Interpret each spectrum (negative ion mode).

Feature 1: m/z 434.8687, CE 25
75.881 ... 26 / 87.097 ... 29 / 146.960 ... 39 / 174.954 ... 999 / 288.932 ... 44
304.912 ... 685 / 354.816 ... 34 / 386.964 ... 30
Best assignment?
Likely inorganic or metal-containing ion. A better scan would help confirm this. Confidence 0.78. RT 1342 s.

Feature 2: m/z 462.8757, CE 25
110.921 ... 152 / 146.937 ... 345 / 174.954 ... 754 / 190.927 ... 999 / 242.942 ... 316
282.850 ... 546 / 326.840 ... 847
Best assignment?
Likely inorganic or metal-containing ion. Confidence 0.80. RT 1342 s.

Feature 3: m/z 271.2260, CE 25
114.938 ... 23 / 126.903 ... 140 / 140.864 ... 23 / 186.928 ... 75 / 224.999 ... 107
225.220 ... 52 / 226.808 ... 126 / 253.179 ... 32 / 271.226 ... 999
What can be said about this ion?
Tentative composition C16H31O3-. RT 1343 s.

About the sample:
Source: Mus musculus
MS platform: Thermo Q Exactive Plus Orbitrap
Genotype: wild type
Method: negative mode, reversed phase C18
Material: liver
Time: 16 weeks
Treatment: normal diet
This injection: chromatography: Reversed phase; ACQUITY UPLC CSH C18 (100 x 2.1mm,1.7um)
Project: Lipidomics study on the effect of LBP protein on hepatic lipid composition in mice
